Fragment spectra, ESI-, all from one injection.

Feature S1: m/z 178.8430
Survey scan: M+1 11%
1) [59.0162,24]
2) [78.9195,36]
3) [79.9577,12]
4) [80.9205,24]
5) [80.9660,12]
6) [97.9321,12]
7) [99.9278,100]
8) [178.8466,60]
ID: Reads as inorganic or metal-containing ion. Observed at 1.1 min.

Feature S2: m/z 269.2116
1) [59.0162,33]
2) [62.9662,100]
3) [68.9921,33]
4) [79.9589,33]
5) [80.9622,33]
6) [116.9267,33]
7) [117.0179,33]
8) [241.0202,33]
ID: Ion formula probably C16H29O3-. This scan alone may not settle the call. Some main peaks are unassigned, so the spectrum may be mixed. The spectrum may be mixed. Observed at 0.9 min.

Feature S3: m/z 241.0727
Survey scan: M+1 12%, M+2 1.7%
1) [41.9973,44] = CNO-
2) [59.0130,9] = C2H3O2-
3) [68.9910,4]
4) [84.9408,4]
5) [120.9554,4]
6) [157.1240,4]
7) [170.0743,9]
8) [184.0002,4]
9) [198.0664,100] = C11H8N3O-
10) [241.0706,26] = precursor
ID: Ion formula C12H9N4O2-; adduct and structure open. Likely class: Pteridines and derivatives. This scan alone may not settle the call. Observed at 0.9 min.

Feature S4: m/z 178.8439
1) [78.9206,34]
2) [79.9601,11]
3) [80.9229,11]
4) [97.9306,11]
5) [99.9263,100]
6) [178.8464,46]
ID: Reads as inorganic or metal-containing ion. Observed at 1.0 min.

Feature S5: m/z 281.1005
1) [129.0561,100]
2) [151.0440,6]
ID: No confident formula. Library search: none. Observed at 1.0 min.

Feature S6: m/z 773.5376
1) [129.0545,4] = C6H9O3-
2) [256.2331,1]
3) [281.2491,21] = C18H33O2-
4) [282.2420,1]
5) [283.2509,1]
6) [328.2367,4]
7) [415.3185,4] = C27H43O3-
8) [433.3238,3]
9) [433.3384,3]
10) [773.5331,100] = precursor
ID: Likely formula C42H79O10P ([M-H]-, ion C42H78O10P-). Likely class: Glycerophospholipids. Observed at 0.9 min.

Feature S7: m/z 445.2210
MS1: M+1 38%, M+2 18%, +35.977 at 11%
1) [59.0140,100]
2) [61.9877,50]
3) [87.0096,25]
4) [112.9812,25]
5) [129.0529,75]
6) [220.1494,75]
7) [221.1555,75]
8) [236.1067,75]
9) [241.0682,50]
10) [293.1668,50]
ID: By mass alone: 87.0096 C3H3O3-, 59.0140 C2H3O2-. No confident formula. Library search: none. Observed at 0.9 min.

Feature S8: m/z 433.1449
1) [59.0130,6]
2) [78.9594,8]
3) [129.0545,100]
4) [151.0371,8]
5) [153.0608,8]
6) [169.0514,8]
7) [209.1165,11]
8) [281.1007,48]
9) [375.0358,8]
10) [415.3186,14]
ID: By mass alone: 59.0130 C2H3O2-. Candidate ion formulas, none certain: C21H25N2O6S- (66% of fragment height). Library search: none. Observed at 1.0 min.

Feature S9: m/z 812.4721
1) [80.9128,16]
2) [241.0658,8]
3) [253.2231,16]
4) [254.2213,8]
5) [282.2510,8]
6) [478.2809,8]
7) [716.5111,100] = C42H70NO8-
8) [717.5157,33]
9) [738.5076,16]
10) [812.4649,16] = precursor
ID: Tentatively the lipid PS 34:5 (C40H68NO10P, [M+CH3COO]-). The spectrum may be mixed. Observed at 1.0 min.

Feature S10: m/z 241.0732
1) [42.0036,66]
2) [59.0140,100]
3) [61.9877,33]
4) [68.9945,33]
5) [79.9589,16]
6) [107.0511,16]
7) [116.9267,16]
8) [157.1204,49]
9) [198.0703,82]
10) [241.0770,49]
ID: Ion formula C12H9N4O2-; adduct and structure open. This scan alone may not settle the call. Some main peaks are unassigned, so the spectrum may be mixed. The spectrum may be mixed. Observed at 0.9 min.

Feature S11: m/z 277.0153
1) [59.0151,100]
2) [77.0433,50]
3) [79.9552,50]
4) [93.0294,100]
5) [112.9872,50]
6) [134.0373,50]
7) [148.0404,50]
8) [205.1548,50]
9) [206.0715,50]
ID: Ion formula probably C13H9O5S-. This scan alone may not settle the call. The spectrum may be mixed. Observed at 0.9 min.

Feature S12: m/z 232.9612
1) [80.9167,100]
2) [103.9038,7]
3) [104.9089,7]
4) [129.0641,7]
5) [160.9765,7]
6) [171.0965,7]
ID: Reads as inorganic or metal-containing ion. This scan alone may not settle the call. Observed at 1.1 min.

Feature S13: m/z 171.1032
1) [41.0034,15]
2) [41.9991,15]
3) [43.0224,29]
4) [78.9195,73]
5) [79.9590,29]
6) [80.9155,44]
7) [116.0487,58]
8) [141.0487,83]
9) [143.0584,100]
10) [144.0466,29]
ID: Ion formula C9H15O3-; adduct and structure open. This scan alone may not settle the call. Some main peaks are unassigned, so the spectrum may be mixed. The spectrum may be mixed. Observed at 1.1 min.

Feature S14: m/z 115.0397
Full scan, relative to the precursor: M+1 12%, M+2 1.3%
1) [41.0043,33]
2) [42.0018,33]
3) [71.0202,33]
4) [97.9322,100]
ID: Ion formula probably C5H7O3-. Some main peaks are unassigned, so the spectrum may be mixed. Observed at 1.1 min.

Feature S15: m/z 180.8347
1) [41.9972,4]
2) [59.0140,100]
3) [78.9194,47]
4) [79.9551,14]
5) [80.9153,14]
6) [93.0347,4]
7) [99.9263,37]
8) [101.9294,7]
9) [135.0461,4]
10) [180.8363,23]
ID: Reads as inorganic or metal-containing ion. Observed at 1.0 min.

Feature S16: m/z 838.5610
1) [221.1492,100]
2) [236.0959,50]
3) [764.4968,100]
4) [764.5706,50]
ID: Ion formula probably C44H82NNaO10P-. This ion alone may not settle the call. Observed at 0.9 min.

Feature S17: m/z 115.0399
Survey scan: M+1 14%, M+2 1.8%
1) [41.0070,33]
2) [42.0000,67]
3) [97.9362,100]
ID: Ion formula probably C5H7O3-. Some main peaks are unassigned, so the spectrum may be mixed. Observed at 1.1 min.

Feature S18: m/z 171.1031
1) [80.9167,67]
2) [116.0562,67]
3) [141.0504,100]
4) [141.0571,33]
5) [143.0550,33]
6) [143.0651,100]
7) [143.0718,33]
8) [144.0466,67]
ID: Ion formula C9H15O3-; adduct and structure open. This scan alone may not settle the call. Some main peaks are unassigned, so the spectrum may be mixed. The spectrum may be mixed. Observed at 1.2 min.

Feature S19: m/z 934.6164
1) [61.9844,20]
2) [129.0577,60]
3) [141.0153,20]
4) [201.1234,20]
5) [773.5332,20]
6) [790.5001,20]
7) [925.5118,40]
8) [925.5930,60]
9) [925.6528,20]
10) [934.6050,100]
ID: Tentatively the lipid PC 42:7;O (C50H86NO9P, [M+CH3COO]-). Observed at 1.0 min.

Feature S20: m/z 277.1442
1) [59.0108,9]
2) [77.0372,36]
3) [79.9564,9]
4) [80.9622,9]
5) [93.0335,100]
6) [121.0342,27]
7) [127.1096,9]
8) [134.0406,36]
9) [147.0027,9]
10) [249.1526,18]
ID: Ion formula C16H21O4-; adduct and structure open. This scan alone may not settle the call. The spectrum may be mixed. Observed at 1.0 min.

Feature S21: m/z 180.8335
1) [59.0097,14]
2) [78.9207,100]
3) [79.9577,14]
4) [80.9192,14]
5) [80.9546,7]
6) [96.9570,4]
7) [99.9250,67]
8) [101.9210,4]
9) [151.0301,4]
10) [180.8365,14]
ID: Reads as inorganic or metal-containing ion. Observed at 1.1 min.

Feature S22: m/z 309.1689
1) [59.0151,9]
2) [68.9968,9] = C3HO2-
3) [96.9611,13]
4) [99.0085,9] = C4H3O3-
5) [129.0560,100] = C6H9O3-
6) [142.9608,13]
7) [152.0905,9]
8) [157.1151,9]
9) [179.1097,9]
10) [227.1997,13]
ID: Likely formula C17H26O5 ([M-H]-, ion C17H25O5-). This scan alone may not settle the call. Observed at 0.8 min.

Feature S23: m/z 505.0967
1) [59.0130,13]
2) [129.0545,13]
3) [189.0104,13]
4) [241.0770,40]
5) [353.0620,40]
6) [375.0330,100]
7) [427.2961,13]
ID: Candidate ion formulas, none certain: C16H26O16P- (90% of fragment height). Under C16H26O16P-: main product ions: 375.0330 C10H16O13P-, 353.0620 C12H18O10P-, 129.0545 C6H9O3-, 59.0130 C2H3O2-. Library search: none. Observed at 1.0 min.

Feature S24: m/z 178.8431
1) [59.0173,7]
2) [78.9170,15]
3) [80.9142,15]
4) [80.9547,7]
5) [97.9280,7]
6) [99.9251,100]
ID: Reads as inorganic or metal-containing ion. Observed at 1.1 min.

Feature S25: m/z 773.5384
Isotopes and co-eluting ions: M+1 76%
1) [152.9911,3]
2) [281.2464,19] = C18H33O2-
3) [282.2393,3]
4) [283.2506,5]
5) [327.2290,5] = C15H36O5P-
6) [329.2274,3] = C25H29-
7) [371.0566,5]
8) [375.0325,3]
9) [463.2906,3]
10) [773.5362,100] = precursor
ID: Ion formula probably C42H78O10P-. Likely class: Glycerophospholipids. Observed at 0.8 min.

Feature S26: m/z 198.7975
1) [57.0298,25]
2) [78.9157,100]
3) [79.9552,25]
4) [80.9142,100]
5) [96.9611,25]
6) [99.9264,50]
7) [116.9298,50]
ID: Reads as inorganic or metal-containing ion. The spectrum may be mixed. Observed at 1.1 min.

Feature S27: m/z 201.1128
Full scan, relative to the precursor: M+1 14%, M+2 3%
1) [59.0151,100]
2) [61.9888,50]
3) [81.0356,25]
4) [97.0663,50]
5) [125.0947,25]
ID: Ion formula C10H17O4-; adduct and structure open. Observed at 1.0 min.

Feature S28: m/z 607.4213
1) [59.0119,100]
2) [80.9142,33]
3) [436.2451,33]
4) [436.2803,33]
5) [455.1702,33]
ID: Ion formula probably C35H59O8-. Some main peaks are unassigned, so the spectrum may be mixed. Observed at 1.1 min.

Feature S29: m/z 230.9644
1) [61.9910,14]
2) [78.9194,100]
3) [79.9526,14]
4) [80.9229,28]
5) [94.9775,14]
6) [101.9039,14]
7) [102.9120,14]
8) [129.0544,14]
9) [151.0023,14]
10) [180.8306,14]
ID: Reads as inorganic or metal-containing ion. Observed at 1.0 min.

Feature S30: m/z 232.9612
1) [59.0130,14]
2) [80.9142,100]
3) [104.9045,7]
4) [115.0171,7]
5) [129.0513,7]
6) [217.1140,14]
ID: Reads as inorganic or metal-containing ion. The spectrum may be mixed. Observed at 1.1 min.

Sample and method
Sample origin: Homo sapiens
MS platform: ABI Sciex 6600 TripleTOF
Study design: Untargeted metabolomics of wild-type and circLARP2-deficient (CRISPR knockout) PLC hepatocellular carcinoma cells. The study asks how loss of this circular RNA changes cellular metabolism and lipid content.
Genotype: wild type
Material: Cultured cells
Strain: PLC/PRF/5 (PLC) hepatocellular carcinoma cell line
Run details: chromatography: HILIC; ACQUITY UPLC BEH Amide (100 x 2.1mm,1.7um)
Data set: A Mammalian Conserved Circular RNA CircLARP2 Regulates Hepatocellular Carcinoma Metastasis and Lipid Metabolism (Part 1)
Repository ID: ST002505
